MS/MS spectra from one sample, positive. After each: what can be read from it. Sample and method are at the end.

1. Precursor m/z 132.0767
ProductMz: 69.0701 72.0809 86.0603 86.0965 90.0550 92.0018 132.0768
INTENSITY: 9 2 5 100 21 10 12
Composition C4H10N3O2+; not identified further. Much of the strong signal is not assigned to this ion. The spectrum may be mixed. Retention 14.7 min. CE 53.

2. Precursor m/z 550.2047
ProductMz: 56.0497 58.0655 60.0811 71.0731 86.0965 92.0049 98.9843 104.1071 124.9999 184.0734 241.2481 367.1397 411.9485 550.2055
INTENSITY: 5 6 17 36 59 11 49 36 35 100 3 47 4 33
Unassigned. Retention 14.7 min. CE 53.

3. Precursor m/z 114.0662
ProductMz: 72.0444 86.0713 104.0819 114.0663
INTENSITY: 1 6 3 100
[M+H]+ of C4H7N3O, probably Creatinine, CN1CC(=O)NC1=N. (p = 0.71). Retention 14.8 min. CE 53.
Assigned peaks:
- 114.0663 precursor
- 86.0713 C3H8N3+ loss of CO
- 72.0444 C3H6NO+ loss of CH2N2
Chance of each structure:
- Creatinine, CN1CC(=O)NC1=N as [M+H]+ 71%
- Creatine, CN(CC(=O)O)C(=N)N as [M+H-H2O]+ 5%
- none of these 24%

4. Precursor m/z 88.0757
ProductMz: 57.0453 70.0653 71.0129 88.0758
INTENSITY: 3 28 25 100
C4H10NO+; most likely C4H9NO as [M+H]+. No structure assigned. (p = 0.81). Retention 14.8 min. CE 53.
Assigned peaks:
- 88.0758 precursor
- 70.0653 C4H8N+ loss of H2O
Chance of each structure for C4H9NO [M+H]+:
- 2-(1-Aziridinyl)ethanol, OCCN1CC1 26%
- 2-aminobut-3-en-2-ol, C=CC(C)(N)O 4%
- 3-aminobut-3-en-2-ol, C=C(N)C(C)O 3%
- none of these 67%

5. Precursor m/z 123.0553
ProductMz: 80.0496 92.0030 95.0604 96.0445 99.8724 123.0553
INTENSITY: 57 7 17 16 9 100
[M+H]+ of C6H6N2O, probably Nicotinamide, NC(=O)c1cccnc1. Likely class: Pyridines and derivatives. (p = 0.88). Retention 14.8 min. CE 53.
Assigned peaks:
- 123.0553 precursor
- 96.0445 C5H6NO+ loss of HCN
- 95.0604 C5H7N2+ loss of CO
- 80.0496 C5H6N+ loss of HNCO
Chance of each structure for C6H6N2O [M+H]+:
- Nicotinamide, NC(=O)c1cccnc1 88%
- Isonicotinamide, NC(=O)c1ccncc1 4%
- none of these 8%

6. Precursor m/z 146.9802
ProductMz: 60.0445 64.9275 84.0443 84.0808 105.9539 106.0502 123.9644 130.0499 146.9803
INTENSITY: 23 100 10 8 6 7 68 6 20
Reads as inorganic or metal-containing ion. (p = 0.80). Retention 14.8 min. CE 53.

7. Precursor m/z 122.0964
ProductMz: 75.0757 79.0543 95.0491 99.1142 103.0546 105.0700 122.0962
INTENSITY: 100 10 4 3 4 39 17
Composition C8H12N+; not identified further. Much of the strong signal is not assigned to this ion. The spectrum may be mixed. Retention 14.8 min. CE 53.

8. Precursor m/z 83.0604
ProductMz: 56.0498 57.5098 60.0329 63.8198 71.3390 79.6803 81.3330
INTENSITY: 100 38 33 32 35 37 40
C4H7N2+; most likely C4H6N2 as [M+H]+. No structure assigned. Much of the strong signal is not assigned to this ion. Retention 14.8 min. CE 53.

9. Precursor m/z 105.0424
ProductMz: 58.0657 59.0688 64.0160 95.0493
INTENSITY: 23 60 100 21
Composition C4H6N2Na+; not identified further. Another ion of the same compound would help confirm this. Retention 14.8 min. CE 53.

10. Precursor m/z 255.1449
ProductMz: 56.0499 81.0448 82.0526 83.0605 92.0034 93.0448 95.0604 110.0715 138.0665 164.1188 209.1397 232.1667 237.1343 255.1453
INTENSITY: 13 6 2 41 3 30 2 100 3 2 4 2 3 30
Likely histidyl-dl-valine, CC(C)C(NC(=O)C(N)Cc1cnc[nH]1)C(=O)O or a close isomer (C11H18N4O3, [M+H]+). Likely class: Carboxylic acids and derivatives. (p = 0.77). Retention 14.8 min. CE 53.
Assigned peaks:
- 255.1453 precursor
- 209.1397 C10H17N4O+ loss of CH2O2
- 110.0715 C5H8N3+
- 93.0448 C5H5N2+
- 83.0605 C4H7N2+
- 81.0448 C4H5N2+
- 56.0499 C3H6N+
Chance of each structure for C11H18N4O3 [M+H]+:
- histidyl-dl-valine, CC(C)C(NC(=O)C(N)Cc1cnc[nH]1)C(=O)O 27%
- valylhistidine, CC(C)C(N)C(=O)NC(Cc1cnc[nH]1)C(=O)O 4%
- none of these 69%

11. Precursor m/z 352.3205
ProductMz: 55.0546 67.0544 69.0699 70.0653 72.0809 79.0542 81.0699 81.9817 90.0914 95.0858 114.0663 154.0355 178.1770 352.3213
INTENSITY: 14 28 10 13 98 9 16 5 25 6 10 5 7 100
[M+H]+ of C22H41NO2; a weak lead is 2-(dimethylamino)ethyl (9Z,12Z)-octadeca-9,12-dienoate, CCCCCC=CCC=CCCCCCCCC(=O)OCCN(C)C or something close to it. (p = 0.56). Retention 14.8 min. CE 53.
Assigned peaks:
- 352.3213 precursor
- 95.0858 C7H11+
- 90.0914 C4H12NO+
- 81.0699 C6H9+
- 79.0542 C6H7+
- 72.0809 C4H10N+
- 70.0653 C4H8N+
- 69.0699 C5H9+
- 67.0544 C5H7+
- 55.0546 C4H7+
Chance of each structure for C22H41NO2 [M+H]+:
- 2-(dimethylamino)ethyl (9Z,12Z)-octadeca-9,12-dienoate, CCCCCC=CCC=CCCCCCCCC(=O)OCCN(C)C 56%
- N-(1-hydroxybutan-2-yl)octadeca-9,12-dienamide, CCCCCC=CCC=CCCCCCCCC(=O)NC(CC)CO 5%
- none of these 39%

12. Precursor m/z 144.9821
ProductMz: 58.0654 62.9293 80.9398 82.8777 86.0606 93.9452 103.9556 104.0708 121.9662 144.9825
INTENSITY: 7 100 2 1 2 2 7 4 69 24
Reads as inorganic or metal-containing ion. (p = 0.80). Retention 14.9 min. CE 53.

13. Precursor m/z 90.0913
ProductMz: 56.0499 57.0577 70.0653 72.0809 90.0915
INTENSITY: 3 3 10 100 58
[M+H]+ of C4H11NO, probably Dimethylethanolamine, CN(C)CCO. Likely class: Organonitrogen compounds. (p = 0.77). Retention 14.9 min. CE 53.
Assigned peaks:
- 90.0915 precursor
- 72.0809 C4H10N+ loss of H2O
Chance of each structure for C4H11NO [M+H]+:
- Dimethylethanolamine, CN(C)CCO 77%
- none of these 23%

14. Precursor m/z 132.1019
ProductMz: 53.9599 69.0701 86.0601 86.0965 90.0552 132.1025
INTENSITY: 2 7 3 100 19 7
[M+H]+ of C6H13NO2; a weak lead is Leucine, CC(C)CC(N)C(=O)O or something close to it. Likely class: Carboxylic acids and derivatives. (p = 0.55). Retention 14.9 min. CE 53.
Assigned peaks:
- 132.1025 precursor
- 90.0552 C3H8NO2+ loss of C3H6
- 86.0965 C5H12N+ loss of CH2O2
- 69.0701 C5H9+ loss of CH5NO2
Chance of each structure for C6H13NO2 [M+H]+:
- Leucine, CC(C)CC(N)C(=O)O 55%
- Isoleucine, CCC(C)C(N)C(=O)O 6%
- none of these 39%

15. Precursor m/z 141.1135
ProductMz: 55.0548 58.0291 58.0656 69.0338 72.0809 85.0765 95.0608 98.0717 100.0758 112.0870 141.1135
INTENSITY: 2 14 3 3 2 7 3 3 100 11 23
Composition C6H13N4+; not identified further. Retention 14.9 min. CE 53.

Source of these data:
Mass spectrometer: Thermo Q Exactive Orbitrap
Sample: run type: pooled QC; sample source: Quality Control; treatment group: Quality Control; material: Duodenum; chromatography: HILIC; Merck SeQuant ZIC-HILIC (150 x 2.1 mm, 5 µm)
Study: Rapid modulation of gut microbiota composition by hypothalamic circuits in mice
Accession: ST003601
